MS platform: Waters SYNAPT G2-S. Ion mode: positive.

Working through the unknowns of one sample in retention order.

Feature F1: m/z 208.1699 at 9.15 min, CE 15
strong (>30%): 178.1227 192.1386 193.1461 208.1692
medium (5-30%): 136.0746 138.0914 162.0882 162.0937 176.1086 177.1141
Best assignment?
Ion formula probably C13H22NO+.
Candidates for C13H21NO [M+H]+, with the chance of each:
CC(C)(C)c1ccc(O)c(C(C)(C)C)n1 (in silico) (13%)
none of these (87%)
Fragment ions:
138.0914: C8H12NO+ (C5H10 lost)
178.1227: C11H16NO+ (C2H6 lost)
192.1386: C12H18NO+ (CH4 lost)
193.1461: C12H19NO+•
208.1692: precursor

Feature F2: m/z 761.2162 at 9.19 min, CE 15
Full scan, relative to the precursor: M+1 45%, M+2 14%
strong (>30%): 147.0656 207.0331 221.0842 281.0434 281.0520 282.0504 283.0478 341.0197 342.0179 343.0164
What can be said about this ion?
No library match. Formula: undetermined. Small ions: 147.0656 C6H11O4+.

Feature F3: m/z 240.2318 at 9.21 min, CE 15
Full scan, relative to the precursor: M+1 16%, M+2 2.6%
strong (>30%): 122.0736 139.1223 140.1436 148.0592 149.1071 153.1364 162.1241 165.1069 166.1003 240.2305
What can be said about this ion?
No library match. Formula: undetermined. Small ions: 140.1436 C9H18N+.

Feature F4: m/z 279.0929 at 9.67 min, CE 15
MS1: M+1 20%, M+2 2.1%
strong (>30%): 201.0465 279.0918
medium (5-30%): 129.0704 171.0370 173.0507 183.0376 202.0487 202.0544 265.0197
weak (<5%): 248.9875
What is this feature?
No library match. Formula: undetermined. Losses from the precursor: C6H6 to 201.0465.

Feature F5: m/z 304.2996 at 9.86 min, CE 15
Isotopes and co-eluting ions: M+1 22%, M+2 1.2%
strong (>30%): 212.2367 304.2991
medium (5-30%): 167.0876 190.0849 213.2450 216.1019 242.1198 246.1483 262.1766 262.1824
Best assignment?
[M]+ of C21H38N; a weak lead is Benzododecinium, CCCCCCCCCCCC[N+](C)(C)Cc1ccccc1 or something close to it. Class: Benzene and substituted derivatives.
Candidates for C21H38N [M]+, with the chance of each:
Benzododecinium, CCCCCCCCCCCC[N+](C)(C)Cc1ccccc1 (34%)
none of these (66%)
Fragment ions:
212.2367: C14H30N+ (C7H8 lost)
304.2991: precursor

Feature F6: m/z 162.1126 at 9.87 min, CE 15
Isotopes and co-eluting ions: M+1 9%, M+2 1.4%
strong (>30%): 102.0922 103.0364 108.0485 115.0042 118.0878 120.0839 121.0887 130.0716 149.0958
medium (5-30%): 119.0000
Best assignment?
The ion is C7H16NO3+. A better scan would help confirm this. Some main peaks are unassigned, so the spectrum may be mixed.

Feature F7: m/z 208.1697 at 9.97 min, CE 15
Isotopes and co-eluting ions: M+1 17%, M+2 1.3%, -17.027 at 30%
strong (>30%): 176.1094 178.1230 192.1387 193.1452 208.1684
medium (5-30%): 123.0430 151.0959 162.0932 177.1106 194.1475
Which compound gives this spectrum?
Ion formula probably C13H22NO+. A better scan would help confirm this.

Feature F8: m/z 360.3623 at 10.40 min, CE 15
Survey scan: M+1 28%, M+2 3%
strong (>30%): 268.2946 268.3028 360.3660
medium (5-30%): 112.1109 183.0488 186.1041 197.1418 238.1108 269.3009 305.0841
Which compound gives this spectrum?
Ion formula probably C25H46N+. Some main peaks are unassigned, so the spectrum may be mixed.

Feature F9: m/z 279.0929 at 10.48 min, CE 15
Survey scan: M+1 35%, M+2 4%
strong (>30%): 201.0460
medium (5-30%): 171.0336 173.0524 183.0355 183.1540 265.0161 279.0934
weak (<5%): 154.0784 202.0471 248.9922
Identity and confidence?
[M+H]+ of C18H15OP, probably Triphenylphosphine oxide, O=P(c1ccccc1)(c1ccccc1)c1ccccc1. Class: Benzene and substituted derivatives.
Candidates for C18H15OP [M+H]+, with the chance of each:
Triphenylphosphine oxide, O=P(c1ccccc1)(c1ccccc1)c1ccccc1 (71%)
none of these (29%)
Fragment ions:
201.0460: C12H10OP+ from *P(=O)(c1ccccc1)c1ccccc1
279.0934: precursor

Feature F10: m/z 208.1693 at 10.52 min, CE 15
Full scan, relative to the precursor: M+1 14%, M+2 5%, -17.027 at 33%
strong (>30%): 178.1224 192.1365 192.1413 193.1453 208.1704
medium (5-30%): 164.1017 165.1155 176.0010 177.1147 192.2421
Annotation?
Likely formula C13H21NO ([M+H]+, ion C13H22NO+). Class: Pyridines and derivatives.
Fragment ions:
178.1224: C11H16NO+ (C2H6 lost)
193.1453: C12H19NO+•
208.1704: precursor

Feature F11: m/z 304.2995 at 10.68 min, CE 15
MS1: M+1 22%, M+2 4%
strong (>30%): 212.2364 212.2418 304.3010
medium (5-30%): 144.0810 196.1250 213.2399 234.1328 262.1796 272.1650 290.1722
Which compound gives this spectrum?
Ion formula probably C21H38N+.

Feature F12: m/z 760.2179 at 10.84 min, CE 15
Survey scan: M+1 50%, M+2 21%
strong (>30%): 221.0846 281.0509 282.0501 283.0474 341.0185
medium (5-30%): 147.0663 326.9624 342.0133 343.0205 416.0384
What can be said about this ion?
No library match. Formula: undetermined. Small ions: 147.0663 C7H7N4+.

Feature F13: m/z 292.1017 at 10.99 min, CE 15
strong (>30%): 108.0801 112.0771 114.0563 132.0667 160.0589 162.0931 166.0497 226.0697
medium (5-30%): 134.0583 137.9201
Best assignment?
The ion is C11H18NO8+. A better scan would help confirm this. The spectrum may be mixed.

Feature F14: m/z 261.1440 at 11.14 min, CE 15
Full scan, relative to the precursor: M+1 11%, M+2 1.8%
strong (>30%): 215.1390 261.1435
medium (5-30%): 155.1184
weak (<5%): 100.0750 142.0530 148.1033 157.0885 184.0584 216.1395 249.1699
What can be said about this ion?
Likely formula C11H20N2O5 ([M+H]+, ion C11H21N2O5+). Class: Carboxylic acids and derivatives.
Fragment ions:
100.0750: C5H10NO+ (C6H11NO4 lost)
155.1184: C8H15N2O+ (C3H6O4 lost)
215.1390: C10H19N2O3+ (CH2O2 lost)
261.1435: precursor

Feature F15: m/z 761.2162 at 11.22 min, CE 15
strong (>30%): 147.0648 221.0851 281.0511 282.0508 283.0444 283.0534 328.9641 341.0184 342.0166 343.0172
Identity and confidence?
Reads as siloxane background ion. A better scan would help confirm this. The spectrum may be mixed.

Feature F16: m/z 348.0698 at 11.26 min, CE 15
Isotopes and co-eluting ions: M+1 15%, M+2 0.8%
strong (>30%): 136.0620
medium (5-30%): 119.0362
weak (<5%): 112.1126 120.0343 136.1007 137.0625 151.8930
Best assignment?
[M+H]+ of C10H14N5O7P; probably adenosine 5'-monophosphate, Nc1ncnc2c1ncn2C1OC(COP(=O)(O)O)C(O)C1O or a near isomer.
Candidates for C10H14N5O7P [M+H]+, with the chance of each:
adenosine 5'-monophosphate, Nc1ncnc2c1ncn2C1OC(COP(=O)(O)O)C(O)C1O (30%)
3'-AMP, Nc1ncnc2c1ncn2C1OC(CO)C(OP(=O)(O)O)C1O (5%)
2'-Adenylic acid, Nc1ncnc2c1ncn2C1OC(CO)C(O)C1OP(=O)(O)O (4%)
none of these (61%)
Fragment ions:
136.0620: C5H6N5+

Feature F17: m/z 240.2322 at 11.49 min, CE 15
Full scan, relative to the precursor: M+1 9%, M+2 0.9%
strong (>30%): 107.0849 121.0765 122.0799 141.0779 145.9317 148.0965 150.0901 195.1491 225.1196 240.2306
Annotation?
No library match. Formula: undetermined.

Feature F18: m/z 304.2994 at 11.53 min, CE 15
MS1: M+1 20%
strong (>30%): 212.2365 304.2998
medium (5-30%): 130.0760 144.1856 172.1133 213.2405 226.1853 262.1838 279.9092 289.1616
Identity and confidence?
[M]+ of C21H38N; a weak lead is Benzododecinium, CCCCCCCCCCCC[N+](C)(C)Cc1ccccc1 or something close to it. Class: Benzene and substituted derivatives.
Candidates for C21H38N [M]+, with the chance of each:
Benzododecinium, CCCCCCCCCCCC[N+](C)(C)Cc1ccccc1 (34%)
none of these (66%)
Fragment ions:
212.2365: C14H30N+ (C7H8 lost)
304.2998: precursor

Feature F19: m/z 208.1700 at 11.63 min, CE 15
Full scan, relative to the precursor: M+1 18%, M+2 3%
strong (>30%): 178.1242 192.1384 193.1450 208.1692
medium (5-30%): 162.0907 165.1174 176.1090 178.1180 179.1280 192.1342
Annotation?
Ion formula probably C13H22NO+. A better scan would help confirm this.

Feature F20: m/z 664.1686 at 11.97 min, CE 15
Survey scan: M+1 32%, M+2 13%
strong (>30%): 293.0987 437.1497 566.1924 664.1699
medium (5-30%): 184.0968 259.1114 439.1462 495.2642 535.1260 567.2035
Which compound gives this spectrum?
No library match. Formula: undetermined. Losses from the precursor: H3PO4 to 566.1924.

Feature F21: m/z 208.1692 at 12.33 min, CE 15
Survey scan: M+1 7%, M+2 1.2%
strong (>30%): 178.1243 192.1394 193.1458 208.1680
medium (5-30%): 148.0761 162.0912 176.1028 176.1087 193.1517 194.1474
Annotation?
Ion formula probably C13H22NO+. A better scan would help confirm this.
Fragment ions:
192.1394: C12H18NO+ (CH4 lost)
208.1680: precursor

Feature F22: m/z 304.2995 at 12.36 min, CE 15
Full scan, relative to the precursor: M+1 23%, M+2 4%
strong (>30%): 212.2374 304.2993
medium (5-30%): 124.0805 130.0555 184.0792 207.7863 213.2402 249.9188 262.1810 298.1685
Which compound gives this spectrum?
[M]+ of C21H38N; a weak lead is Benzododecinium, CCCCCCCCCCCC[N+](C)(C)Cc1ccccc1 or something close to it. Class: Benzene and substituted derivatives.
Candidates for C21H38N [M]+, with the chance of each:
Benzododecinium, CCCCCCCCCCCC[N+](C)(C)Cc1ccccc1 (34%)
none of these (66%)
Fragment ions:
212.2374: C14H30N+ (C7H8 lost)
304.2993: precursor

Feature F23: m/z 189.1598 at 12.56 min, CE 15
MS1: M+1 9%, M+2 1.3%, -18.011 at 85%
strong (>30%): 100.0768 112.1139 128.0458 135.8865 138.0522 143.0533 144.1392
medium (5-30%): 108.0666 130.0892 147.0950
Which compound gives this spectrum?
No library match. Formula: undetermined. Losses from the precursor: CH3NO to 144.1392.

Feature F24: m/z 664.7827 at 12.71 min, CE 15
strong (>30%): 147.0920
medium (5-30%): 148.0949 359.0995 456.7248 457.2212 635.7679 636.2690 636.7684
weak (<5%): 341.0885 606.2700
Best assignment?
Reads as multiply charged ion. This ion alone may not settle the call. The spectrum may be mixed.

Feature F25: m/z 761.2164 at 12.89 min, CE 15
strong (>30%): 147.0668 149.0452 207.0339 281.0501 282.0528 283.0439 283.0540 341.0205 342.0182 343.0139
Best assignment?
Reads as siloxane background ion. A better scan would help confirm this. The spectrum may be mixed.

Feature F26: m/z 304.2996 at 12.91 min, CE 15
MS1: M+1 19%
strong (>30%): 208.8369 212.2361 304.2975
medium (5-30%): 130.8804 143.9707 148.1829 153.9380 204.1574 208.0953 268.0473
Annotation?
Ion formula probably C21H38N+. Some main peaks are unassigned, so the spectrum may be mixed.

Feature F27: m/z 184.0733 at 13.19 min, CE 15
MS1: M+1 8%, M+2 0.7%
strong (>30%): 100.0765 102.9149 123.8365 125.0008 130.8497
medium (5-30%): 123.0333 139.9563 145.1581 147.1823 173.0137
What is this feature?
The ion is C5H15NO4P+. A better scan would help confirm this. Some main peaks are unassigned, so the spectrum may be mixed.

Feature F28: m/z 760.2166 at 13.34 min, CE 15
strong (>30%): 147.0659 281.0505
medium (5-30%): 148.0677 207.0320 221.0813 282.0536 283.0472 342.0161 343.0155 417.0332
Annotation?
Reads as siloxane background ion. The spectrum may be mixed.

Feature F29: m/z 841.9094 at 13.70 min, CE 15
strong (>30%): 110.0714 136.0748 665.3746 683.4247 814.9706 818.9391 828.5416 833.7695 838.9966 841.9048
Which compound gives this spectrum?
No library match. Formula: undetermined. Small ions: 110.0714 C5H8N3+. Often a marker: 110.0714 (histidine immonium); isomers are possible. The spectrum may be mixed.

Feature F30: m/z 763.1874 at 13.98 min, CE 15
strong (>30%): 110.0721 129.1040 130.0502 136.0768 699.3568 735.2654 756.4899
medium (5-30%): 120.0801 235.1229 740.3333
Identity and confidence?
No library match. Formula: undetermined. Small ions: 130.0502 C5H8NO3+. The spectrum may be mixed.

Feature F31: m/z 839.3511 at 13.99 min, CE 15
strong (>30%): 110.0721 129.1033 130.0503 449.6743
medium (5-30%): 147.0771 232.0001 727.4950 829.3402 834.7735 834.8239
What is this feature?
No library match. Formula: undetermined. Small ions: 130.0503 C5H8NO3+. The spectrum may be mixed.

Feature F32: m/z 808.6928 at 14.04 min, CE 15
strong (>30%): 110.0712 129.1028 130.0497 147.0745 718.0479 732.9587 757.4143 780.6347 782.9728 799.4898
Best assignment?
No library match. Formula: undetermined. Small ions: 130.0497 C5H8NO3+, 129.1028 C6H13N2O+, 110.0712 C5H8N3+. Often a marker: 110.0712 (histidine immonium); isomers are possible. The spectrum may be mixed.

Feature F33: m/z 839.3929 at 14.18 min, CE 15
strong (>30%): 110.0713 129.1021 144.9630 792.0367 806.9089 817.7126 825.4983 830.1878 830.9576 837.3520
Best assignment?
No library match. Formula: undetermined. Small ions: 129.1021 C6H13N2O+, 110.0713 C5H8N3+. Often a marker: 110.0713 (histidine immonium); isomers are possible. The spectrum may be mixed.

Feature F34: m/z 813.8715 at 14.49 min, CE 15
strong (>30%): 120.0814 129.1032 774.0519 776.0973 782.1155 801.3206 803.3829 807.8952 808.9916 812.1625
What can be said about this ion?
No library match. Formula: undetermined. The spectrum may be mixed.
